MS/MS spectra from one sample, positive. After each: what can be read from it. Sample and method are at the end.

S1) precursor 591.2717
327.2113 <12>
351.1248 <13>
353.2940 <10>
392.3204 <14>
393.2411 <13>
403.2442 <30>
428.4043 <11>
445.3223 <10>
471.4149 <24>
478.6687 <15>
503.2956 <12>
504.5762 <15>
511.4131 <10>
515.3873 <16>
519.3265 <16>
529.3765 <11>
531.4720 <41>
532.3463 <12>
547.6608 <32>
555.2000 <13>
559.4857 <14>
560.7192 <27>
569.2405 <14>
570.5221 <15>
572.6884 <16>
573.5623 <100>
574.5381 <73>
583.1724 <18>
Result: Ion formula probably C36H40NaO6+. This ion alone may not settle the call. Observed at 12.8 min.

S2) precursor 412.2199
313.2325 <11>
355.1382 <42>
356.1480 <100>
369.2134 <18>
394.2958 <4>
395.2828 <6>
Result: Ion formula probably C21H31N3NaO4+. This ion alone may not settle the call. Some main peaks are unassigned, so the spectrum may be mixed. Observed at 13.0 min.

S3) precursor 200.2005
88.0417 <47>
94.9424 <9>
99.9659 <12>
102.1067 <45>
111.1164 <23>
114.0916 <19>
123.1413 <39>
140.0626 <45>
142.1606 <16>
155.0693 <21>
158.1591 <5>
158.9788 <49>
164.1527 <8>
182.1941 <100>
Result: Ion formula probably C12H26NO+. Some main peaks are unassigned, so the spectrum may be mixed. Observed at 13.0 min.

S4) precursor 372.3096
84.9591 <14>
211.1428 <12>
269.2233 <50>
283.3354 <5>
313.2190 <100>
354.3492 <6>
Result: Ion formula C21H42NO4+; adduct and structure open. This scan alone may not settle the call. Some main peaks are unassigned, so the spectrum may be mixed. Observed at 13.0 min.

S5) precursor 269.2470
91.0540 <42> "C7H7+"
95.0854 <31> "C7H11+"
97.1011 <20> "C7H13+"
104.9923 <11>
107.0854 <12> "C8H11+"
109.1012 <100> "C8H13+"
111.1169 <27> "C8H15+"
119.0856 <37> "C9H11+"
121.1011 <23> "C9H13+"
123.1169 <87> "C9H15+"
127.1119 <30> "C8H15O+"
128.9537 <48>
135.1171 <27> "C10H15+"
137.1327 <61> "C10H17+"
147.0807 <77>
149.0598 <34>
149.0963 <13>
149.1327 <42>
151.1486 <26> "C11H19+"
163.1485 <39>
177.1643 <24>
191.1071 <37>
191.1797 <52> "C14H23+ (C3H10O2 lost)"
193.1955 <16> "C14H25+ (C3H8O2 lost)"
223.2058 <10> "C15H27O+ (C2H6O lost)"
233.2266 <41> "C17H29+ (2 H2O lost)"
251.1429 <19>
251.2003 <31>
Result: Likely formula C17H32O2 ([M+H]+, ion C17H33O2+). Observed at 13.1 min.

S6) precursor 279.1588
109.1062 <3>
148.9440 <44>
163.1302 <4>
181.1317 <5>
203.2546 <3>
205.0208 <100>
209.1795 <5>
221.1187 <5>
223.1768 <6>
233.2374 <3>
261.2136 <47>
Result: Ion formula C16H23O4+; adduct and structure open. This scan alone may not settle the call. Some main peaks are unassigned, so the spectrum may be mixed. Observed at 13.1 min.

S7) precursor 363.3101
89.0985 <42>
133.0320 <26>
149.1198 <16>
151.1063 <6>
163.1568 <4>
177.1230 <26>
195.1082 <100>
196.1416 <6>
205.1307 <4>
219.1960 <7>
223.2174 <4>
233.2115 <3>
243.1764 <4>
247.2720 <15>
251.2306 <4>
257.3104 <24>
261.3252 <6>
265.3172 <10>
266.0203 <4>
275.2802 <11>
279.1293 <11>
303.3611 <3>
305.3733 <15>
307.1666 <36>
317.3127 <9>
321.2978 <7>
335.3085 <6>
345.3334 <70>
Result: Ion formula C20H43O5+; adduct and structure open. This scan alone may not settle the call. Some main peaks are unassigned, so the spectrum may be mixed. Observed at 13.2 min.

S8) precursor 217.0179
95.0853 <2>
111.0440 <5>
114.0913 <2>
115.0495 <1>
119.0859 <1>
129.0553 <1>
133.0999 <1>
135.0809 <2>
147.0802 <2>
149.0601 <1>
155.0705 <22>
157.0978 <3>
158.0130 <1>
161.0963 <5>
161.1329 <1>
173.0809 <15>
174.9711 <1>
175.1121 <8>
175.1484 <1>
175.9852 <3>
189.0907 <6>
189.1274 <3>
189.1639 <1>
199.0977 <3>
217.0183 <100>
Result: Unassigned. Observed at 13.2 min.

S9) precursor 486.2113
149.0235 <15> "C8H5O3+"
199.0758 <5> "C13H11O2+"
217.0862 <16> "C13H13O3+"
235.0969 <37> "C13H15O4+"
303.1594 <6> "C18H23O4+"
383.1129 <25> "C21H19O7+"
401.1237 <69> "C21H21O8+ (C5H11N lost)"
469.1863 <100> "C26H29O8+ (NH3 lost)"
Result: Likely formula C26H28O8 ([M+NH4]+, ion C26H32NO8+). Observed at 13.2 min.
Ranked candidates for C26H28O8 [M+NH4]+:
  CC1(C)COC(=O)c2cccc(c2)C(=O)OCC(C)(C)COC(=O)c2cccc(c2)C(=O)OC1, p=17%
  CC1(C)COC(=O)c2ccc(cc2)C(=O)OCC(C)(C)COC(=O)c2ccc(cc2)C(=O)OC1, p=16%
  O=C1OCCCCCOC(=O)c2ccc(cc2)C(=O)OCCCCCOC(=O)c2ccc1cc2, p=15%
  CC1(C)COC(=O)c2ccccc2C(=O)OCC(C)(C)COC(=O)c2ccccc2C(=O)OC1, p=4%
  something else, p=48%

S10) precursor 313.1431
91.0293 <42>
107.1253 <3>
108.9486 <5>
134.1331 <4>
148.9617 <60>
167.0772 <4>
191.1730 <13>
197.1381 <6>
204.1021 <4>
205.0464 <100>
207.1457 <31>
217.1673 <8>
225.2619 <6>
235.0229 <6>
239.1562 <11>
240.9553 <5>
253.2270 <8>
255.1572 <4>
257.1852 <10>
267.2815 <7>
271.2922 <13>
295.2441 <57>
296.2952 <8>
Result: Ion formula probably C19H21O4+. This scan alone may not settle the call. Some main peaks are unassigned, so the spectrum may be mixed. Observed at 13.3 min.

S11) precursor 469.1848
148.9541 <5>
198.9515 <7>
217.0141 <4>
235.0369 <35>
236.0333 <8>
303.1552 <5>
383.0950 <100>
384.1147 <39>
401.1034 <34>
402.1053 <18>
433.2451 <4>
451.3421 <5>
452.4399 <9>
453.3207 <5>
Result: Ion formula probably C26H29O8+. This scan alone may not settle the call. Some main peaks are unassigned, so the spectrum may be mixed. Observed at 13.3 min.

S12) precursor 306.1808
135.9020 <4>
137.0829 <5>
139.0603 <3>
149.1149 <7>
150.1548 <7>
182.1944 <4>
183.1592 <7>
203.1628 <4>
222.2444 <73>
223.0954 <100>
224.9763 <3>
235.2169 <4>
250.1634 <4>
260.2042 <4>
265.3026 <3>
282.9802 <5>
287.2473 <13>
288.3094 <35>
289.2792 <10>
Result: Ion formula probably C16H24N3O3+. This scan alone may not settle the call. Some main peaks are unassigned, so the spectrum may be mixed. Observed at 13.4 min.

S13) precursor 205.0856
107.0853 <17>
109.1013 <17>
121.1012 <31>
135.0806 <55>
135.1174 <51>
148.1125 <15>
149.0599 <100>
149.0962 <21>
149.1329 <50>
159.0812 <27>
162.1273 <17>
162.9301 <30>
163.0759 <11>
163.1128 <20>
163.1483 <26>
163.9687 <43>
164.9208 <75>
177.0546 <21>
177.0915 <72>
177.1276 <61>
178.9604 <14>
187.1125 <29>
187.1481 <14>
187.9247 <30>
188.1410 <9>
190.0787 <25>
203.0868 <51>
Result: Ion formula C12H13O3+; adduct and structure open. This scan alone may not settle the call. Observed at 13.5 min.

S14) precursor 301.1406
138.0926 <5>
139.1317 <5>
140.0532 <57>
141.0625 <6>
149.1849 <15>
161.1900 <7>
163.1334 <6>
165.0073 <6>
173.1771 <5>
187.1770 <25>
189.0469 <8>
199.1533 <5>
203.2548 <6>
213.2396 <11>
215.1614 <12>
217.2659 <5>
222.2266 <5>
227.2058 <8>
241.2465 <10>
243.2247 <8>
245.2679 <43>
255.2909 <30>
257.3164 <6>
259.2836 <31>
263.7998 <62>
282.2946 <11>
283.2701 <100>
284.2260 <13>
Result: Ion formula probably C16H22NaO4+. This scan alone may not settle the call. Some main peaks are unassigned, so the spectrum may be mixed. Observed at 13.5 min.

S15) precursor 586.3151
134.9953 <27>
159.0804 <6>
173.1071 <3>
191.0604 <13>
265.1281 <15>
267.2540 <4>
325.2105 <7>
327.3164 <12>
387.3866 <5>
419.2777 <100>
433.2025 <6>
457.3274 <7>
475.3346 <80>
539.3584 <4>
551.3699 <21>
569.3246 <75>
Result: Ion formula C36H44NO6+; adduct and structure open. This scan alone may not settle the call. Some main peaks are unassigned, so the spectrum may be mixed. Observed at 13.5 min.

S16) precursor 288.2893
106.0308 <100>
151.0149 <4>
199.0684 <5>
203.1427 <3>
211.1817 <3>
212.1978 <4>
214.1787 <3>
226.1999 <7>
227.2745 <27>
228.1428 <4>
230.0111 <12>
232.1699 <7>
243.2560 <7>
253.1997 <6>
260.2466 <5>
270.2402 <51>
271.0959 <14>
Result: Ion formula probably C17H38NO2+. Some main peaks are unassigned, so the spectrum may be mixed. Observed at 13.6 min.

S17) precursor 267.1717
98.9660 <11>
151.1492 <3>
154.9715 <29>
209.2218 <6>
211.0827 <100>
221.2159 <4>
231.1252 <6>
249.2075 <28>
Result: Ion formula C12H28O4P+; adduct and structure open. This scan alone may not settle the call. Some main peaks are unassigned, so the spectrum may be mixed. Observed at 13.6 min.

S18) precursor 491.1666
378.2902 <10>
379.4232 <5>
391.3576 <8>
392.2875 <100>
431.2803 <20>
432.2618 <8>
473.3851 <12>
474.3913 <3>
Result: Ion formula probably C26H28NaO8+. This ion alone may not settle the call. Some main peaks are unassigned, so the spectrum may be mixed. Observed at 13.7 min.

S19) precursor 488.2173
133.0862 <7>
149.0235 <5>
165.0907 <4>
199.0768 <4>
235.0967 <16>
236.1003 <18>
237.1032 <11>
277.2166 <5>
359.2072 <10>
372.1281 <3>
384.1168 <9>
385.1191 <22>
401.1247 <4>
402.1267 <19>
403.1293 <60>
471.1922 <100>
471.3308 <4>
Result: Precursor loses NH3 to 471.1922. Fragments with one fitting formula: 133.0862 C6H13O3+. Observed at 13.7 min.

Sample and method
Organism: Homo sapiens
Mass spectrometer: LTQ Orbitrap Velos
Study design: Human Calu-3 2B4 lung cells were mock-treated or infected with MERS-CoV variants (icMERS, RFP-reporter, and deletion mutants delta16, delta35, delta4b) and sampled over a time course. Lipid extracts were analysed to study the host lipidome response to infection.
Material: Calu-3 2B4 cells
Method: lipidomics, positive mode
Time: 0 hours
Treatment: MERS-CoV delta4b mutant infection
Project: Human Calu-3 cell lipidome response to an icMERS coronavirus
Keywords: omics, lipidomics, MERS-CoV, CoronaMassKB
